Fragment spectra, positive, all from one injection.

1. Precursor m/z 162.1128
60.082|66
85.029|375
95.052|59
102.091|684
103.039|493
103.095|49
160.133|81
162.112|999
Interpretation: Composition C7H16NO3+; not identified further. Likely class: Organonitrogen compounds. A better scan would help confirm this. Estimated probability 0.98. Retention time: 0.3 min.
Peak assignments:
- 85.029 C4H5O2+ (loss of C3H11NO)
- 102.091 C5H12NO+ (loss of C2H4O2)
- 103.039 C4H7O3+ (loss of C3H9N)
- 162.112 precursor

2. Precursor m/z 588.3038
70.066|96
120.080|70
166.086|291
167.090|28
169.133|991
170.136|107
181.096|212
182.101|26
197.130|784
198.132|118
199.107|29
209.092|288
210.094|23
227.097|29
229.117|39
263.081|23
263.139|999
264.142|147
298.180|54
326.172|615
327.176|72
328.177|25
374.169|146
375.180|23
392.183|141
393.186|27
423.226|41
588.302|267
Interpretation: [M+H]+ of C29H41N5O8; probably CC(C)C(NC(=O)C1CCCN1)C(=O)NC(CCC(=O)O)C(=O)N1CCCC1C(=O)NC(Cc1ccccc1)C(=O)O or a near isomer. Likely class: Polypeptides. Estimated probability 0.80. Retention time: 3.8 min.
Chance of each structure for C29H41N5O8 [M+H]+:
- CC(C)C(NC(=O)C1CCCN1)C(=O)NC(CCC(=O)O)C(=O)N1CCCC1C(=O)NC(Cc1ccccc1)C(=O)O: 0.80
- other: 0.20
Peak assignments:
- 70.066 C4H8N+
- 120.080 C8H10N+
- 166.086 C9H12NO2+
- 169.133 C9H17N2O+
- 181.096 C9H13N2O2+
- 209.092 C10H13N2O3+
- 263.139 C14H19N2O3+
- 298.180 C19H24NO2+
- 326.172 C15H24N3O5+
- 374.169 C19H24N3O5+
- 588.302 precursor

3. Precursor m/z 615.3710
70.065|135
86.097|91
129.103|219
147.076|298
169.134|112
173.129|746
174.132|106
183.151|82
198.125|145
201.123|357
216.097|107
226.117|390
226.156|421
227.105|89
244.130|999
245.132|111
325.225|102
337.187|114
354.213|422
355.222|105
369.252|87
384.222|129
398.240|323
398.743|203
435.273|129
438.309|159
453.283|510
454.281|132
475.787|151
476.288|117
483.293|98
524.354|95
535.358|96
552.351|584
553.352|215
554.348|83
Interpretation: Ion C28H51N6O9+, likely [M+H]+ of C28H50N6O9; structure open. A better scan would help confirm this. Estimated probability 0.79. Retention time: 3.8 min.
Chance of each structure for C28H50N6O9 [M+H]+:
- CC(C)CC(N)C(=O)NC(CCC(=O)O)C(=O)NC(CCC(N)=O)C(=O)NC(CC(C)C)C(=O)NC(CC(C)C)C(=O)O: 0.15
- other: 0.85
Peak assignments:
- 70.065 C4H8N+
- 86.097 C5H12N+
- 129.103 C6H13N2O+
- 147.076 C5H11N2O3+
- 169.134 C9H17N2O+
- 173.129 C8H17N2O2+
- 201.123 C9H17N2O3+
- 226.117 C8H14N6O2+•
- 226.156 C11H20N3O2+
- 244.130 C10H18N3O4+
- 337.187 C16H25N4O4+
- 355.222 C18H31N2O5+
- 476.288 C26H40N2O6+•

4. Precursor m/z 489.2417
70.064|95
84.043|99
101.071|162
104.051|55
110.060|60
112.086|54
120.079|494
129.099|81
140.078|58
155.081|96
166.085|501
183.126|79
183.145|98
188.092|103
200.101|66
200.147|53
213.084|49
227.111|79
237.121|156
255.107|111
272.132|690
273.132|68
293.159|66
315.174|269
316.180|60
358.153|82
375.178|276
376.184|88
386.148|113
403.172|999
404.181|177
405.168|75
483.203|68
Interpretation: By mass alone: 110.060 C6H8NO+, 101.071 C4H9N2O+, 70.064 C4H8N+. Retention time: 3.9 min.

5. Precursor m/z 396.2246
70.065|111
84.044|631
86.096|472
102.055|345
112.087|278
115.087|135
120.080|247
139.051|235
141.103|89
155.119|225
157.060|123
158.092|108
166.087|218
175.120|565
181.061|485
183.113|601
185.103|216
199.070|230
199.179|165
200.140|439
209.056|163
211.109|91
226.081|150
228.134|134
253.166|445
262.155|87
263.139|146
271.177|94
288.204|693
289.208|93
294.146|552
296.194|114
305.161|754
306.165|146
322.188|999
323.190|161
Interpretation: Neutral losses: C3H9NO2 to 305.161. By mass alone: 166.087 C9H12NO2+, 158.092 C6H12N3O2+, 157.060 C6H9N2O3+, 139.051 C6H7N2O2+, 115.087 C5H11N2O+, 102.055 C4H8NO2+, 86.096 C5H12N+, 84.044 C4H6NO+, 70.065 C4H8N+. Often a marker: 86.096 (leucine or isoleucine immonium), 84.044 (glutamate or glutamine fragment); isomers are possible. Ranked ion formulas (unconfirmed): C18H30N5O5+ (score 0.13, explains 92%). Retention time: 4.1 min.

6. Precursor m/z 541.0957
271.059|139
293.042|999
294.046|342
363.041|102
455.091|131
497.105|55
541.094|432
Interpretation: [M+Na]+ of C24H22O13; probably Malonylgenistin, O=C(O)CC(=O)OCC1OC(Oc2cc(O)c3c(=O)c(-c4ccc(O)cc4)coc3c2)C(O)C(O)C1O or a near isomer. Estimated probability 0.75. Retention time: 4.2 min.
Chance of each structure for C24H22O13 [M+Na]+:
- Malonylgenistin, O=C(O)CC(=O)OCC1OC(Oc2cc(O)c3c(=O)c(-c4ccc(O)cc4)coc3c2)C(O)C(O)C1O: 0.23
- O=C(O)CC(=O)OCC1OC(Oc2cc(O)c3c(=O)cc(-c4ccc(O)cc4)oc3c2)C(O)C(O)C1O: 0.16
- other: 0.61
Peak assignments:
- 293.042 C15H10NaO5+
- 497.105 C23H22NaO11+ (loss of CO2)
- 541.094 precursor

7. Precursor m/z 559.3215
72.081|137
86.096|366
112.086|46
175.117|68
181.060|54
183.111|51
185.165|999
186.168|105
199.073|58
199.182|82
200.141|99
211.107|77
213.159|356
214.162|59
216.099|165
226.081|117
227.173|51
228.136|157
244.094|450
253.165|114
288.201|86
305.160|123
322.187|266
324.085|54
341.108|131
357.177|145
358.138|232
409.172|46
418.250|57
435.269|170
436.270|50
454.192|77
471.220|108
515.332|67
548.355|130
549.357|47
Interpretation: By mass alone: 86.096 C5H12N+, 72.081 C4H10N+. Often a marker: 86.096 (leucine or isoleucine immonium); isomers are possible. Retention time: 4.3 min.

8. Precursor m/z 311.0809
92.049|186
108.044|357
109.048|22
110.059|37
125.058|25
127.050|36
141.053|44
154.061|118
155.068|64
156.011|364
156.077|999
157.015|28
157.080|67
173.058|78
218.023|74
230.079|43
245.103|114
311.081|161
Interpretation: Likely Sulfadimethoxine, COc1cc(NS(=O)(=O)c2ccc(N)cc2)nc(OC)n1 (C12H14N4O4S, [M+H]+). Likely class: Benzene and substituted derivatives. Estimated probability 0.79. Retention time: 4.4 min.
Chance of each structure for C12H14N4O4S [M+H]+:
- Sulfadimethoxine, COc1cc(NS(=O)(=O)c2ccc(N)cc2)nc(OC)n1: 0.79
- sulphamoprine, COc1cc(OC)nc(NS(=O)(=O)c2ccc(N)cc2)n1: 0.09
- Sulfadoxine, COc1ncnc(NS(=O)(=O)c2ccc(N)cc2)c1OC: 0.05
- other: 0.07
Peak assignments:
- 92.049 C6H6N+ (piece *c1ccc(N)cc1)
- 108.044 C6H6NO+
- 154.061 C6H8N3O2+ (piece *Nc1cc(OC)nc(OC)n1)
- 156.011 C6H6NO2S+ (piece *S(=O)(=O)c1ccc(N)cc1)
- 156.077 C6H10N3O2+ (piece *Nc1cc(OC)nc(OC)n1)
- 218.023 C6H8N3O4S+ (piece *S(=O)(=O)Nc1cc(OC)nc(OC)n1)
- 245.103 C12H13N4O2+ (loss of H2O2S)
- 311.081 precursor

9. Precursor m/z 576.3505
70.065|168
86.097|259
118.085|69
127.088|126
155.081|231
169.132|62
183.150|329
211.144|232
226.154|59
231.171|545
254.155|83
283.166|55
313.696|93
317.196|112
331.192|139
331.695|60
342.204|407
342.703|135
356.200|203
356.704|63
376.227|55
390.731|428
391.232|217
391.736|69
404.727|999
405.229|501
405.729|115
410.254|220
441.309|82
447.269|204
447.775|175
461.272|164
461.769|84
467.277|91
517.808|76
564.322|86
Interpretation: Best ion formula, uncertain: C28H46N7O6+. This spectrum alone may not be enough to confirm it. Estimated probability 0.71. Retention time: 4.6 min.
Peak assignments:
- 70.065 C4H8N+
- 86.097 C5H12N+
- 118.085 C5H12NO2+
- 155.081 C7H11N2O2+
- 183.150 C10H19N2O+
- 211.144 C11H19N2O2+
- 226.154 C11H20N3O2+
- 231.171 C11H23N2O3+
- 254.155 C17H20NO+
- 331.192 C20H27O4+
- 342.204 C17H24N7O+
- 391.232 C18H29N7O3+•
- 447.269 C22H35N6O4+
- 467.277 C25H35N6O3+

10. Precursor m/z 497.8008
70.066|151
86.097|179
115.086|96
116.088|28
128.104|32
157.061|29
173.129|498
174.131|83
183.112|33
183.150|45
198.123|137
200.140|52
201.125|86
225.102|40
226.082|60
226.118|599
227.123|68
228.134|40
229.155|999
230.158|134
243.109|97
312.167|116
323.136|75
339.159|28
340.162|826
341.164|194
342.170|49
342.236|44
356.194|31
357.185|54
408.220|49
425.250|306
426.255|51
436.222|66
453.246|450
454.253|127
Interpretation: By mass alone: 115.086 C5H11N2O+, 86.097 C5H12N+. Often a marker: 86.097 (leucine or isoleucine immonium); isomers are possible. Retention time: 4.6 min.

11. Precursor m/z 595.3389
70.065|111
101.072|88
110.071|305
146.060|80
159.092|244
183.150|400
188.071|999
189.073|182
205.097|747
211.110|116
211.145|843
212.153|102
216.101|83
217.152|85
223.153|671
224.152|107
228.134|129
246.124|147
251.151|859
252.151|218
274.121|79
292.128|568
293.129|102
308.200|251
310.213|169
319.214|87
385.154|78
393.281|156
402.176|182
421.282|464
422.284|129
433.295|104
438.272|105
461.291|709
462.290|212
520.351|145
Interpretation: By mass alone: 110.071 C5H8N3+, 70.065 C4H8N+. Often a marker: 110.071 (histidine immonium); isomers are possible. Retention time: 4.6 min.

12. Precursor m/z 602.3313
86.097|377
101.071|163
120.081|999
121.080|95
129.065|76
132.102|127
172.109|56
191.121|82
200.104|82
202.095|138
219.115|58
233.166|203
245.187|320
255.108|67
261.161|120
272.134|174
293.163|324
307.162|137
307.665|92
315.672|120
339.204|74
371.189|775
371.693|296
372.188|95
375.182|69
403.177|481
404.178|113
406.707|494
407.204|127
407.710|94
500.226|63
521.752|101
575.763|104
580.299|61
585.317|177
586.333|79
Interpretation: By mass alone: 120.081 C8H10N+, 101.071 C4H9N2O+, 86.097 C5H12N+. Often a marker: 120.081 (phenylalanine immonium), 86.097 (leucine or isoleucine immonium); isomers are possible. Retention time: 4.7 min.

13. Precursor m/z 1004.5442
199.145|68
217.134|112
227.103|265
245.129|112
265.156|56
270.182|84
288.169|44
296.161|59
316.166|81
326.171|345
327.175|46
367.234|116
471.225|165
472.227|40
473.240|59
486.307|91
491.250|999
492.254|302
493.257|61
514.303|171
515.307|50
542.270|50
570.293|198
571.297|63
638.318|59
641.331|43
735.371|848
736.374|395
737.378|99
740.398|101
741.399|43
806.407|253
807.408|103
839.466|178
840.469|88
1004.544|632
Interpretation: Best ion formula, uncertain: C51H74N9O12+. Estimated probability 0.58. Retention time: 4.8 min.
Peak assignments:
- 217.134 C13H17N2O+
- 245.129 C14H17N2O2+
- 316.166 C17H22N3O3+
- 1004.544 precursor

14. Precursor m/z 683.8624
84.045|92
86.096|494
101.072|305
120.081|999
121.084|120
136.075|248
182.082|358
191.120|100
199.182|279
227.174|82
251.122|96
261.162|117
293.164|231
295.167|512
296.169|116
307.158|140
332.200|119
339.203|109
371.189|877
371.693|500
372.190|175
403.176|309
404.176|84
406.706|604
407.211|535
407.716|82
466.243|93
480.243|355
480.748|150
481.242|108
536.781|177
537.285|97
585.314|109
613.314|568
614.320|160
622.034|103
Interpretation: By mass alone: 120.081 C8H10N+, 86.096 C5H12N+, 84.045 C4H6NO+. Often a marker: 120.081 (phenylalanine immonium), 86.096 (leucine or isoleucine immonium); isomers are possible. Retention time: 4.8 min.

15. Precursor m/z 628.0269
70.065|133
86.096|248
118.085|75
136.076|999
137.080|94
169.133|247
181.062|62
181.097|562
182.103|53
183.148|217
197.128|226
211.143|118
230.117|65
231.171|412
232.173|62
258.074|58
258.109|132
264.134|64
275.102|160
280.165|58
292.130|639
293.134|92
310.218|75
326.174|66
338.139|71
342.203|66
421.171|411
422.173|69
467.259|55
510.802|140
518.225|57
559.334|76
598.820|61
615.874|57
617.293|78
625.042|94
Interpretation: By mass alone: 136.076 C8H10NO+, 86.096 C5H12N+, 70.065 C4H8N+. Often a marker: 136.076 (tyrosine immonium), 86.096 (leucine or isoleucine immonium); isomers are possible. Retention time: 4.9 min.

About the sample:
Source given for the study: food metagenome
Instrument: maXis
Setting: solid material, frozen
Method: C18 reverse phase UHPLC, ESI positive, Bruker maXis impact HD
Material: Egg_omelet_or_scrambled_egg_made_with_butter
Extract: ethanol-water (19:1)
Title: GFOP - Food - Beverage - Data set 1
